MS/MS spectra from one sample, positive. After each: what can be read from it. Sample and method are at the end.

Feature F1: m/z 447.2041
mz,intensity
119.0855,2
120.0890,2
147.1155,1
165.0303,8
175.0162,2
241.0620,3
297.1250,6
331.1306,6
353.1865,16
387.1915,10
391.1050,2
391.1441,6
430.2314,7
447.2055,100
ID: By mass alone: 119.0855 C9H11+. No confident formula. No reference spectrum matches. tR 0.8 min.

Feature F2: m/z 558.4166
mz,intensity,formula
88.1131,3,
89.0593,4,C4H9O2+
133.0859,7,C6H13O3+
171.1758,1,
177.1103,3,
215.1998,2,C13H27O2+
415.2538,12,C18H39O10+
438.1974,3,
460.1787,1,
476.1482,3,
498.2001,2,
503.1600,4,
541.3959,18,C27H57O10+ (NH3 lost)
558.4204,100,C27H60NO10+ (precursor)
ID: [M+NH4]+ of C27H56O10; best candidate, uncertain: CCCCCCCCCOCCOCCOCCOCCOCCOCCOCCOCCOCCO. (p = 0.54). tR 0.8 min.
Possible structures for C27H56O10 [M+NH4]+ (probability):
CCCCCCCCCOCCOCCOCCOCCOCCOCCOCCOCCOCCO, p=0.54
not listed, p=0.46

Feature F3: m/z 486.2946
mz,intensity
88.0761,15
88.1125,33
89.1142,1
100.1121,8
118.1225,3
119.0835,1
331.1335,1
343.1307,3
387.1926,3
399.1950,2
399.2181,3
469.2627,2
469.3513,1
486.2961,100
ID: By mass alone: 118.1225 C6H16NO+, 100.1121 C6H14N+, 88.1125 C5H14N+, 88.0761 C4H10NO+. Candidate ion formulas, none certain: C25H45NO6P+ 0.12. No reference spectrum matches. tR 0.9 min.

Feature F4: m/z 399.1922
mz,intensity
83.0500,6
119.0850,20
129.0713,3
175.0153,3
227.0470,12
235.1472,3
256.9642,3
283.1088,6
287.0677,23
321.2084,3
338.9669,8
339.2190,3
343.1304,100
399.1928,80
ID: Mass differences fit C4H8 to 343.1304. By mass alone: 119.0850 C9H11+, 83.0500 C5H7O+. No confident formula. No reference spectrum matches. tR 0.9 min.

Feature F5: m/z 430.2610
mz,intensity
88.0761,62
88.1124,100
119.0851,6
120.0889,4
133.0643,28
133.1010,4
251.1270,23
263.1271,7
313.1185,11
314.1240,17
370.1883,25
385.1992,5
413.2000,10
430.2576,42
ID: By mass alone: 119.0851 C9H11+, 88.1124 C5H14N+, 88.0761 C4H10NO+. Candidate ion formulas, none certain: C25H36NO5+ 0.11. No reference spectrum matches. tR 0.9 min.

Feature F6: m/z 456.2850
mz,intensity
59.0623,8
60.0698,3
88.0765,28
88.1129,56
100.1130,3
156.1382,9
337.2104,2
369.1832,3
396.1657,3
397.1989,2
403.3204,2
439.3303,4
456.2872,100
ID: By mass alone: 100.1130 C6H14N+, 88.1129 C5H14N+, 88.0765 C4H10NO+. Candidate ion formulas, none certain: C26H38N3O4+ 0.19. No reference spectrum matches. tR 0.9 min.

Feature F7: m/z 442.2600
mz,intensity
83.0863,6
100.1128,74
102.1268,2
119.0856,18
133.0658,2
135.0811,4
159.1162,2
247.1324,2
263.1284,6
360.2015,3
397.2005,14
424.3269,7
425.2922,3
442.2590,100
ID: Mass differences fit C2H7N to 397.2005. By mass alone: 135.0811 C9H11O+, 119.0856 C9H11+, 100.1128 C6H14N+, 83.0863 C6H11+. Candidate ion formulas, none certain: C26H36NO5+ 0.37; C23H40NO5S+ 0.08. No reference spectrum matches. tR 0.9 min.

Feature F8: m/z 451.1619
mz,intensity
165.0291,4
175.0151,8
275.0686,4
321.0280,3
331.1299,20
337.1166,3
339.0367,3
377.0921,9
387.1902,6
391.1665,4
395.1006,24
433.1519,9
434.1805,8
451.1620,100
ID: Mass differences fit H2O to 433.1519, C4H8 to 395.1006. Candidate ion formulas, none certain: C23H23N4O6+ 0.48. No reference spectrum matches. tR 0.9 min.

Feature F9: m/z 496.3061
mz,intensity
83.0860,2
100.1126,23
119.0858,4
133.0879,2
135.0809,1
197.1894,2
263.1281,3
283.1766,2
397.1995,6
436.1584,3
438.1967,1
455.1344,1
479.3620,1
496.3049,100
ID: By mass alone: 119.0858 C9H11+, 100.1126 C6H14N+, 83.0860 C6H11+. Candidate ion formulas, none certain: C30H42NO5+ 0.49. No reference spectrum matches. tR 1.0 min.

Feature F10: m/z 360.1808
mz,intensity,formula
105.0339,18,C7H5O+
163.0753,100,C10H11O2+
343.1548,12,C20H23O5+ (NH3 lost)
ID: Tentatively Di(propylene glycol) dibenzoate, CC(COCC(C)OC(=O)c1ccccc1)OC(=O)c1ccccc1 or a related isomer (C20H22O5, [M+NH4]+). (p = 0.64). tR 1.0 min.
Possible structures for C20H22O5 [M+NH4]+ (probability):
Di(propylene glycol) dibenzoate, CC(COCC(C)OC(=O)c1ccccc1)OC(=O)c1ccccc1, p=0.29
2-(2-benzoyloxypropoxy)propyl benzoate, CC(COC(=O)c1ccccc1)OCC(C)OC(=O)c1ccccc1, p=0.10
2-(1-benzoyloxypropan-2-yloxy)propyl benzoate, CC(COC(=O)c1ccccc1)OC(C)COC(=O)c1ccccc1, p=0.08
3-(3-benzoyloxypropoxy)propyl benzoate, O=C(OCCCOCCCOC(=O)c1ccccc1)c1ccccc1, p=0.07
not listed, p=0.46

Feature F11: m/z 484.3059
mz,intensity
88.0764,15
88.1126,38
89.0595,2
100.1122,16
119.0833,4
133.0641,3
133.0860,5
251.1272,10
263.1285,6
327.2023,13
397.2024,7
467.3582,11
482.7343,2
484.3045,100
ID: Candidate ion formulas, none certain: C29H42NO5+ 0.61. Under C29H42NO5+: main product ions: 397.2024 C24H29O5+, 263.1285 C15H19O4+, 251.1272 C14H19O4+, 133.0641 C9H9O+, 100.1122 C6H14N+, 88.1126 C5H14N+, 88.0764 C4H10NO+. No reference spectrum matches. tR 1.0 min.

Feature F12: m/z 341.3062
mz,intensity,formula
57.0722,5,
71.0867,6,
81.0715,5,
95.0867,6,
133.1010,5,C10H13+
235.2421,7,C17H31+
245.2266,8,C18H29+ (C3H12O3 lost)
253.2526,11,C17H33O+ (C4H8O2 lost)
263.2375,18,C18H31O+ (C3H10O2 lost)
281.2473,100,C18H33O2+ (C3H8O lost)
299.2576,53,C18H35O3+ (C3H6 lost)
301.1429,7,
309.2375,6,
341.3026,40,C21H41O3+ (precursor)
ID: Ion C21H41O3+, likely [M+H]+ of C21H40O3; structure open. (p = 0.74). tR 1.0 min.

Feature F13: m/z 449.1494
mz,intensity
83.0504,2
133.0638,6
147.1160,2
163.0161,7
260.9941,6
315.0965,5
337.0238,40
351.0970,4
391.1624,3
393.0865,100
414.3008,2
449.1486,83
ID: Mass differences fit C4H8 to 393.0865. Candidate ion formulas, none certain: C20H25N4O6S+ 0.21. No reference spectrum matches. tR 1.0 min.

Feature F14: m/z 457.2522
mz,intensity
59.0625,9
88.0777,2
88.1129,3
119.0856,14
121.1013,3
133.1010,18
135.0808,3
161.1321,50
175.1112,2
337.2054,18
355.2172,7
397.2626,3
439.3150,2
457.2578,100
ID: By mass alone: 161.1321 C12H17+, 135.0808 C9H11O+, 133.1010 C10H13+, 121.1013 C9H13+, 119.0856 C9H11+, 88.1129 C5H14N+. Candidate ion formulas, none certain: C26H37N2O3S+ 0.20. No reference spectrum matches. tR 1.0 min.

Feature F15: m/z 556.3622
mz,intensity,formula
100.1122,10,C6H14N+
104.1071,6,C5H14NO+
119.0859,8,C9H11+
161.1330,7,C12H17+
162.9542,2,
261.1107,5,C15H17O4+
263.1268,3,C15H19O4+
327.2037,2,
439.2442,2,
457.2590,10,C27H37O6+ (C6H13N lost)
496.1989,2,
497.2047,23,
521.4094,2,
556.3616,100,C33H50NO6+ (precursor)
ID: Ion formula probably C33H50NO6+. The call may need more than this one scan. (p = 0.58). tR 1.0 min.
Possible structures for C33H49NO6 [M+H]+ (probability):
Tyr-DCA, CC(CCC(=O)NC(Cc1ccc(O)cc1)C(=O)O)C1CCC2C3CCC4CC(O)CCC4(C)C3CC(O)C12C, p=0.24
Tyr-CDCA, CC(CCC(=O)NC(Cc1ccc(O)cc1)C(=O)O)C1CCC2C3C(O)CC4CC(O)CCC4(C)C3CCC12C, p=0.04
not listed, p=0.72

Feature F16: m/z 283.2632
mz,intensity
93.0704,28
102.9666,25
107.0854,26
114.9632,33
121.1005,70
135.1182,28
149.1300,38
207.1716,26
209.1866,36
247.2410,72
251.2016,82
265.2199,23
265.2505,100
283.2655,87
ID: Ion formula C18H35O2+; adduct and structure open. tR 1.1 min.

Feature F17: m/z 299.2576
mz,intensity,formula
57.0736,10,
95.0871,10,
130.9389,14,
133.0994,9,
137.1310,9,
161.1335,8,C12H17+
187.0004,20,
235.2406,8,C17H31+ (CH2O2 + H2O lost)
245.2283,15,
253.2504,9,
263.2367,23,C18H31O+ (2 H2O lost)
267.1956,11,
281.2475,100,C18H33O2+ (H2O lost)
299.2587,49,C18H35O3+ (precursor)
ID: Ion formula probably C18H35O3+. This scan alone may not settle the call. (p = 0.74). tR 1.1 min.

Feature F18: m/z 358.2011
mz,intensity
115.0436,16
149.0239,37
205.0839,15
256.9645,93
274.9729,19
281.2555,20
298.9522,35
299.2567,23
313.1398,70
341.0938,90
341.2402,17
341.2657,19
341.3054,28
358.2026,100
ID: Ion formula probably C21H28NO4+. The call may need more than this one scan. Much of the strong signal is not assigned to this ion. tR 1.1 min.

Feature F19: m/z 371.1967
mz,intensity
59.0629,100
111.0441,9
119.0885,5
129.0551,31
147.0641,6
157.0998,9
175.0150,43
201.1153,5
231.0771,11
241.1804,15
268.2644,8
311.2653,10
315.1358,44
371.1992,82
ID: Mass differences fit C4H8 to 315.1358. By mass alone: 129.0551 C6H9O3+. No confident formula. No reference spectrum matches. tR 1.1 min.

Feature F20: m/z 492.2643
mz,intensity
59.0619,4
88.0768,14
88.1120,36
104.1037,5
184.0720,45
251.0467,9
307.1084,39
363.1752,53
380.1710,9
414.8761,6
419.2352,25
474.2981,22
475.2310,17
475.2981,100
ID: By mass alone: 88.1120 C5H14N+, 88.0768 C4H10NO+. No confident formula. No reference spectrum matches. tR 1.1 min.

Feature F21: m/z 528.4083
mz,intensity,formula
88.1135,2,
89.0605,4,C4H9O2+
133.0859,9,C6H13O3+
177.1113,7,C8H17O4+
184.0756,3,
221.1361,3,
229.2157,2,C14H29O2+
273.2402,2,
283.1785,2,
327.1993,2,
371.2281,20,C16H35O9+
467.3566,3,C24H51O8+ (C2H7NO lost)
511.3838,22,C26H55O9+ (NH3 lost)
528.4109,100,C26H58NO9+ (precursor)
ID: Tentatively CCCCCCCCCCOCCOCCOCCOCCOCCOCCOCCOCCO or a related isomer (C26H54O9, [M+NH4]+). Class: Organooxygen compounds. (p = 0.55). tR 1.1 min.
Possible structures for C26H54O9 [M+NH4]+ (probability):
CCCCCCCCCCOCCOCCOCCOCCOCCOCCOCCOCCO, p=0.55
CC(C)CCCCCCCOCCOCCOCCOCCOCCOCCOCCOCCO, p=0.04
CCCCCC(CCC)COCCOCCOCCOCCOCCOCCOCCOCCO, p=0.04
not listed, p=0.37

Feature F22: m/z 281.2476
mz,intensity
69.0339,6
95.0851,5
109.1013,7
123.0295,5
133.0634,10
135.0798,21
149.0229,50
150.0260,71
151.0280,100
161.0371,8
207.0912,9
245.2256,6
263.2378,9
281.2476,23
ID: Ion formula probably C18H33O2+. Another ion of the same compound would help confirm this. Much of the strong signal is not assigned to this ion. tR 1.1 min.

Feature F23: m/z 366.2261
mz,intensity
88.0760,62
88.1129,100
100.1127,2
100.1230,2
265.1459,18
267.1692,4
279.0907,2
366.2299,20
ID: By mass alone: 88.1129 C5H14N+, 88.0760 C4H10NO+. Candidate ion formulas, none certain: C20H32NO5+ 0.32. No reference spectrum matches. tR 1.1 min.

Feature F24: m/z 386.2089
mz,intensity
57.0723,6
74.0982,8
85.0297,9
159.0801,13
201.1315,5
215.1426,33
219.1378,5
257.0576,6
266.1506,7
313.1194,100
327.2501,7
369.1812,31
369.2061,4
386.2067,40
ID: Mass differences fit NH3 to 369.1812. Candidate ion formulas, none certain: C19H33NO5P+ 0.68; C24H29NNaO2+ 0.09. Under C19H33NO5P+: fragments: 369.1812 C19H30O5P+, 313.1194 C15H22O5P+, 266.1506 C11H25NO4P+, 257.0576 C11H14O5P+, 219.1378 C14H19O2+, 215.1426 C15H19O+, 159.0801 C11H11O+. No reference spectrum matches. tR 1.1 min.

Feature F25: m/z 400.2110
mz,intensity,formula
88.0763,100,
88.1129,97,
119.0866,7,C9H11+
133.0650,19,C9H9O+
159.1172,5,C12H15+
187.1134,11,
199.0728,9,
233.1170,13,C14H17O3+
256.9622,5,
299.1597,6,
300.1689,7,
351.2518,9,
383.2878,4,
400.2126,62,C23H30NO5+ (precursor)
ID: Ion formula probably C23H30NO5+. This scan alone may not settle the call. (p = 0.64). tR 1.1 min.

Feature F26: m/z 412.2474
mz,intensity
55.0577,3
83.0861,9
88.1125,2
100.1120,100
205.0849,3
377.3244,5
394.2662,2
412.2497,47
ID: Candidate ion formulas, none certain: C25H34NO4+ 0.70. Top candidate: [M+H]+ of C25H33NO4. Under C25H34NO4+: main product ions: 100.1120 C6H14N+, 83.0861 C6H11+. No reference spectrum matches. tR 1.1 min.

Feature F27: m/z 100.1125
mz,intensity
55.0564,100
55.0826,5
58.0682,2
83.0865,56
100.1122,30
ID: Ion formula C6H14N+; adduct and structure open. Much of the strong signal is not assigned to this ion. tR 1.1 min.

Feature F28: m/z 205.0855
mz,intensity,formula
118.0850,3,
121.0272,9,
149.0224,100,C8H5O3+ (C4H8 lost)
159.0784,3,
159.1194,3,
163.0637,7,
169.9637,3,
ID: Ion formula C12H13O3+; adduct and structure open. This scan alone may not settle the call. (p = 0.98). tR 1.1 min.
Possible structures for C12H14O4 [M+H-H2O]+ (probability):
Diethyl phthalate, CCOC(=O)c1ccccc1C(=O)OCC, p=0.25
not listed, p=0.75

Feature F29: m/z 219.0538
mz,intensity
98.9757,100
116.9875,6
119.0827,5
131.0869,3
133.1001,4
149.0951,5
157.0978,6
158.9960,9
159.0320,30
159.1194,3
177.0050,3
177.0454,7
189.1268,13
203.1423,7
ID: Likely metal adduct ion. (p = 0.60). tR 1.1 min.

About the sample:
Source: Ovis aries
Run details: dose: none; material: plasma; treatment: untreated control
Title: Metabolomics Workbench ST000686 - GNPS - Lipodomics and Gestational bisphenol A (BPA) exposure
